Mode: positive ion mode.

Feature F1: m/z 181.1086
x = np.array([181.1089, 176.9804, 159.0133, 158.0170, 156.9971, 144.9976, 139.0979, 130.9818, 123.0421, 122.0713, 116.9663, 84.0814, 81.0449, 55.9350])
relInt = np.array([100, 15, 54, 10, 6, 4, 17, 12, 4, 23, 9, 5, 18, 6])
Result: Composition C8H13N4O+; not identified further. This scan alone may not settle the call. Observed at 0.4 min.

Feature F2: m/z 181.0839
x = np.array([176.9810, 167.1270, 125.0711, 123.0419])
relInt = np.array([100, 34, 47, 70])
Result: Tentative composition C8H14NaO3+. May be an in-source fragment. Observed at 2.3 min.

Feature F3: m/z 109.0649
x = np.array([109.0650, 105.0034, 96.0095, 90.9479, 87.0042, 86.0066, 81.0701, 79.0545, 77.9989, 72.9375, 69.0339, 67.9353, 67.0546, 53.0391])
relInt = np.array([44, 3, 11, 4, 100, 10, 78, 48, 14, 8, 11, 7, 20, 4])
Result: Composition C7H9O+; not identified further. This scan alone may not settle the call. Estimated probability 0.98. Observed at 2.3 min.
Peak formulas, by exact mass: m/z 53.0391 C4H5+; m/z 67.0546 C5H7+; m/z 69.0339 C4H5O+; m/z 79.0545 C6H7+; m/z 81.0701 C6H9+; m/z 109.0650 C7H9O+ (precursor)
Possible structures for C7H8O [M+H]+ (probability): 0.06 Benzyl alcohol, OCc1ccccc1; 0.04 2-propenylfuran, CC=Cc1ccco1; 0.90 none of these

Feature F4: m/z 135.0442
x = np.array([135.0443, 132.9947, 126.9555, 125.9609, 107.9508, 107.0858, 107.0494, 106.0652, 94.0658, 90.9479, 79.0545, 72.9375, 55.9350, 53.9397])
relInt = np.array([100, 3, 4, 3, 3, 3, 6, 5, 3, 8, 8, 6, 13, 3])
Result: Tentative composition C8H7O2+. May be an in-source fragment. Observed at 2.4 min.

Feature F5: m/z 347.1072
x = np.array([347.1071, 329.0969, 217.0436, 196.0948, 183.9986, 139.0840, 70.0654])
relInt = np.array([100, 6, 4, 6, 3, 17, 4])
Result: Mass differences fit H2O to 329.0969. Fragments with one fitting formula: 70.0654 C4H8N+. Commonly read as 70.0654 (proline immonium), though other structures fit. Candidate ion formulas, none certain: C12H24N2NaO4S2+ (score 0.24, explains 100%). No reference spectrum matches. Observed at 3.0 min.

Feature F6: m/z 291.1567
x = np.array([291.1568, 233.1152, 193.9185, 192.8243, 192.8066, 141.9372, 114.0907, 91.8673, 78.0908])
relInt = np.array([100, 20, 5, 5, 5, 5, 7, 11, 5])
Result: Tentative composition C15H24NaO4+. Another ion of the same compound would help confirm this. Observed at 3.8 min.

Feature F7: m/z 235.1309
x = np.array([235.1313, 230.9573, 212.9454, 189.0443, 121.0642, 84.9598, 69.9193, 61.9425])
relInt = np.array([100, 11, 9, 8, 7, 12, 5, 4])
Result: Tentative composition C12H20NaO3+. Another ion of the same compound would help confirm this. Observed at 4.2 min.

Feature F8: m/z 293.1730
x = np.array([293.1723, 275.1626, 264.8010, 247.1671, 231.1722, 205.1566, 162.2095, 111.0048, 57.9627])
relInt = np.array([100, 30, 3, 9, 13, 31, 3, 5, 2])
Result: Likely formula C15H26O4 ([M+Na]+, ion C15H26NaO4+). Estimated probability 0.84. Observed at 4.4 min.
Peak formulas, by exact mass: m/z 111.0048 C3H4NaO3+; m/z 205.1566 C12H22NaO+; m/z 231.1722 C14H24NaO+; m/z 247.1671 C14H24NaO2+; m/z 275.1626 C15H24NaO3+; m/z 293.1723 C15H26NaO4+ (precursor)

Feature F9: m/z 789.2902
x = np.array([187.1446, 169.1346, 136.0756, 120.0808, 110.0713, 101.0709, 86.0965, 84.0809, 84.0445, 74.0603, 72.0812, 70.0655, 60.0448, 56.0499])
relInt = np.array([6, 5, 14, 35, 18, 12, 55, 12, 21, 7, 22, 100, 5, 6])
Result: Fragments with one fitting formula: 136.0756 C8H10NO+, 120.0808 C8H10N+, 110.0713 C5H8N3+, 101.0709 C4H9N2O+, 86.0965 C5H12N+, 84.0809 C5H10N+, 84.0445 C4H6NO+, 74.0603 C3H8NO+, 72.0812 C4H10N+, 70.0655 C4H8N+, 60.0448 C2H6NO+, 56.0499 C3H6N+. Commonly read as 120.0808 (phenylalanine immonium), 110.0713 (histidine immonium), 86.0965 (leucine or isoleucine immonium), though other structures fit. No confident formula. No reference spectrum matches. Observed at 4.5 min.

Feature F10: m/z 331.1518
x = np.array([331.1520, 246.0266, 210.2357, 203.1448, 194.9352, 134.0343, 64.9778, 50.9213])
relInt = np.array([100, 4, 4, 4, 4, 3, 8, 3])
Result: Tentative composition C17H24NaO5+. Another ion of the same compound would help confirm this. Observed at 5.1 min.

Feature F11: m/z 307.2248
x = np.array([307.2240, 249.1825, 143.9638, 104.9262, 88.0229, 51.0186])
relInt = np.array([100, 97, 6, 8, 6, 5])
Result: Tentative composition C17H32NaO3+. Estimated probability 0.52. Observed at 5.5 min.
Peak formulas, by exact mass: m/z 249.1825 C14H26NaO2+; m/z 307.2240 C17H32NaO3+ (precursor)
Possible structures for C17H32O3 [M+Na]+ (probability): 0.11 2-tetradecyloxirane-2-carboxylic acid, CCCCCCCCCCCCCCC1(C(=O)O)CO1; 0.89 none of these

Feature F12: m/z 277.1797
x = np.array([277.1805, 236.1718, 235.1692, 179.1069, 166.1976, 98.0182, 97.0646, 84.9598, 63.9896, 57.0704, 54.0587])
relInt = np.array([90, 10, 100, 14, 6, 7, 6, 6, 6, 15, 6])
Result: Likely formula C17H24O3 ([M+H]+, ion C17H25O3+). Estimated probability 0.79. Observed at 6.5 min.
Peak formulas, by exact mass: m/z 57.0704 C4H9+; m/z 97.0646 C6H9O+; m/z 179.1069 C11H15O2+; m/z 235.1692 C15H23O2+; m/z 277.1805 C17H25O3+ (precursor)
Possible structures for C17H24O3 [M+H]+ (probability): 0.21 (2,6-ditert-butyl-4-formylphenyl) acetate, CC(=O)Oc1c(C(C)(C)C)cc(C=O)cc1C(C)(C)C; 0.05 (2,4-ditert-butyl-6-formylphenyl) acetate, CC(=O)Oc1c(C=O)cc(C(C)(C)C)cc1C(C)(C)C; 0.03 (3,6-ditert-butyl-2-formylphenyl) acetate, CC(=O)Oc1c(C(C)(C)C)ccc(C(C)(C)C)c1C=O; 0.03 CC(=O)OC=C1C=C(C(C)(C)C)C(=O)C(C(C)(C)C)=C1; 0.68 none of these

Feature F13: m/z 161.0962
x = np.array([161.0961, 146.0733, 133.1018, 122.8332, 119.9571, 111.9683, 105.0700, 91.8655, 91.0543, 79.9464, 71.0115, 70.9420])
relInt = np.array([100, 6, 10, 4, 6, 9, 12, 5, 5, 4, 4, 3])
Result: Tentative composition C11H13O+. Observed at 6.6 min.

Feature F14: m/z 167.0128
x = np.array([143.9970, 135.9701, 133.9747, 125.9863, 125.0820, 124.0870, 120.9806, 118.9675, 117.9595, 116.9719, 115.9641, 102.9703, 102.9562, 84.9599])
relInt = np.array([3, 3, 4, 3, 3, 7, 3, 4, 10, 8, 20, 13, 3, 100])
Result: Reads as inorganic or metal-containing ion. Estimated probability 0.80. Observed at 7.7 min.

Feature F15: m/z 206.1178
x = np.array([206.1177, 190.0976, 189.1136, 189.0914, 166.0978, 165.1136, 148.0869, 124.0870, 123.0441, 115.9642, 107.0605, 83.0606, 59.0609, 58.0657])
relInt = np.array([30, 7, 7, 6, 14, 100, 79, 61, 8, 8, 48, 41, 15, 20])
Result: Tentative composition C12H16NO2+. The call may need more than this one scan. Observed at 11.8 min.

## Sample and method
Source: Pseudomonas psychrophila
Mass spectrometer: Q Exactive
Preparation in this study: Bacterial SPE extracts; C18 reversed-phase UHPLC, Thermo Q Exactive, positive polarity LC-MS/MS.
Method: C18 RP, positive, Q Exactive
Dataset: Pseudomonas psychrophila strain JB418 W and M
